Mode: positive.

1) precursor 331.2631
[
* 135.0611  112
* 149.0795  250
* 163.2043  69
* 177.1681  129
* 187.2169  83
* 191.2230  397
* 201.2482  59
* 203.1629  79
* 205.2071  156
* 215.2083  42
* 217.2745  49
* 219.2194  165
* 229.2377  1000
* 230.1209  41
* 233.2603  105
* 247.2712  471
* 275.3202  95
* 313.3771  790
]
Composition C22H35O2+; not identified further. A better scan would help confirm this. Much of the strong signal is not assigned to this ion. It comes off at 1784 s.

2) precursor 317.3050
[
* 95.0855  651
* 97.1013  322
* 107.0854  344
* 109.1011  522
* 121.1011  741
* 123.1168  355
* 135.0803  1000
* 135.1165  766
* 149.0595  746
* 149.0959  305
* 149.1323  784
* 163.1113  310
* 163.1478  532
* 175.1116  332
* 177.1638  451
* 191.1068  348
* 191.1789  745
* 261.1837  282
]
Tentative composition C19H41O3+. A better scan would help confirm this. It comes off at 1788 s.

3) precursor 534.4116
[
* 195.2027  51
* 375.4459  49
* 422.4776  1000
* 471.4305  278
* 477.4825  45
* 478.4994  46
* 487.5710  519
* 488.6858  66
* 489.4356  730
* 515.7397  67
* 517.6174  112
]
Tentative composition C30H57NNaO5+. A better scan would help confirm this. Much of the strong signal is not assigned to this ion. It comes off at 1802 s.

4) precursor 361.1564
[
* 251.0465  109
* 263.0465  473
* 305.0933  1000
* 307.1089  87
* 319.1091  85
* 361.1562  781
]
Precursor loses C4H8 to 305.0933. Formula candidates: C20H26O4P+, score 0.36. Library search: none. It comes off at 1810 s.

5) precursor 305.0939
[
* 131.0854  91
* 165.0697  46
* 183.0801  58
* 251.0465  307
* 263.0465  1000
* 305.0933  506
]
Precursor loses C3H6 to 263.0465. Fragments with one fitting formula: 131.0854 C10H11+. Formula candidates: C16H18O4P+, score 0.43; C15H14FN2O4+, score 0.14. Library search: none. It comes off at 1812 s.

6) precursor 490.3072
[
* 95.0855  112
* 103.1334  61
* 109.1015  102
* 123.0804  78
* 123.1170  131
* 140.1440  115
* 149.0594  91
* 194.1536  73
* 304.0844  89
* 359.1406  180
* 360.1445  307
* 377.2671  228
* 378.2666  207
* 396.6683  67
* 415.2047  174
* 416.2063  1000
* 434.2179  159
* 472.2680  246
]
Fragments with one fitting formula: 140.1440 C9H18N+, 123.1170 C9H15+, 109.1015 C8H13+, 95.0855 C7H11+. No confident formula. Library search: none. It comes off at 1806 s.

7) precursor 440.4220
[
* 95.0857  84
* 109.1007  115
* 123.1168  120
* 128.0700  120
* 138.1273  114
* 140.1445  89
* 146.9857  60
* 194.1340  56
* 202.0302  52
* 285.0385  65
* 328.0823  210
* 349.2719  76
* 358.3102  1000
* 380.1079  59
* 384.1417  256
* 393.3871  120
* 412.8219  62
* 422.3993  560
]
Fragments with one fitting formula: 138.1273 C9H16N+, 123.1168 C9H15+, 109.1007 C8H13+, 95.0857 C7H11+. No confident formula. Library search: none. It comes off at 1780 s.

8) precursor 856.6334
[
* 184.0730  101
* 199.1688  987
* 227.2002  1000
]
[M+NH4]+ of C44H86O14; probably CCCCCCCCCCCC(=O)OCCOCCOCCOCCOCCOCCOCCOCCOCCOCCOCCOC(=O)CCCCCCCCC or a near isomer. A better scan would help confirm this. Estimated probability 0.72. It comes off at 1808 s.
Peak assignments: 227.2002 C14H27O2+; 199.1688 C12H23O2+; 184.0730 C9H12O4+•
Structure candidates for C44H86O14 [M+NH4]+, most likely first: CCCCCCCCCCCC(=O)OCCOCCOCCOCCOCCOCCOCCOCCOCCOCCOCCOC(=O)CCCCCCCCC, p=72%; none of these, p=28%

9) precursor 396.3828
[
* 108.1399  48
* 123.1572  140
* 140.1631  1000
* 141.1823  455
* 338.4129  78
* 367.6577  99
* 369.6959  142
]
Tentative composition C25H50NO2+. Much of the strong signal is not assigned to this ion. It comes off at 1785 s.

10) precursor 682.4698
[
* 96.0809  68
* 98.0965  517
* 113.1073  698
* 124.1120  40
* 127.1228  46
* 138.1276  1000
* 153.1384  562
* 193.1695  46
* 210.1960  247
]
Fragments with one fitting formula: 153.1384 C9H17N2+, 138.1276 C9H16N+, 113.1073 C6H13N2+, 98.0965 C6H12N+, 96.0809 C6H10N+. No confident formula. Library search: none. It comes off at 1807 s.

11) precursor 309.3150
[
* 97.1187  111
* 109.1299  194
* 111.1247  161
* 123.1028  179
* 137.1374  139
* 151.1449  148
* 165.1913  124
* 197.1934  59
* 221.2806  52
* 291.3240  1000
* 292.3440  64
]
Tentative composition C21H41O+. A better scan would help confirm this. Much of the strong signal is not assigned to this ion. It comes off at 1780 s.

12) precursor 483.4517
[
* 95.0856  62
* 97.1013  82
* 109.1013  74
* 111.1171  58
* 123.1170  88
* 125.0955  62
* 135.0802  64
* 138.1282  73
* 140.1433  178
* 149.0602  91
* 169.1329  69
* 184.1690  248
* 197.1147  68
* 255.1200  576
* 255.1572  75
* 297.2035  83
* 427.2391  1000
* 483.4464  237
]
Fragments with one fitting formula: 140.1433 C9H18N+, 138.1282 C9H16N+, 123.1170 C9H15+, 111.1171 C8H15+, 109.1013 C8H13+, 97.1013 C7H13+, 95.0856 C7H11+. No confident formula. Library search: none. It comes off at 1802 s.

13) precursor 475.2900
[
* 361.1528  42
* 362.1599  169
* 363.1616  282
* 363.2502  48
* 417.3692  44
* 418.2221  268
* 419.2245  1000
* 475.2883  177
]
Formula candidates: C24H43O9+, score 0.16. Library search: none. It comes off at 1810 s.

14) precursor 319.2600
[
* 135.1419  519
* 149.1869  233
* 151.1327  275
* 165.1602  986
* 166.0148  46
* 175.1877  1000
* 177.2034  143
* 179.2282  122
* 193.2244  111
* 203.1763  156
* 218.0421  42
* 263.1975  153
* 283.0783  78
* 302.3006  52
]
Tentative composition C19H36NaO2+. Much of the strong signal is not assigned to this ion. It comes off at 1790 s.

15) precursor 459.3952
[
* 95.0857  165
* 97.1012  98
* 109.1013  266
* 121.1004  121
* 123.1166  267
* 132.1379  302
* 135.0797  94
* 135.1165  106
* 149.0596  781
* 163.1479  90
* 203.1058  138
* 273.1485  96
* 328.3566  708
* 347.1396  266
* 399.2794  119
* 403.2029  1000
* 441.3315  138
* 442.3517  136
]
Fragments with one fitting formula: 163.1479 C12H19+, 135.1165 C10H15+, 132.1379 C7H18NO+, 123.1166 C9H15+, 109.1013 C8H13+, 97.1012 C7H13+, 95.0857 C7H11+. No confident formula. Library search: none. It comes off at 1818 s.

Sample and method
Organism: Homo sapiens
Instrument: LTQ Orbitrap Velos
Sample metadata: method: lipidomics LC-MS/MS positive mode, HSS T3 column, LTQ Orbitrap Velos; time: 24 h; treatment: mock infection; material: primary human airway epithelial cells
Dataset: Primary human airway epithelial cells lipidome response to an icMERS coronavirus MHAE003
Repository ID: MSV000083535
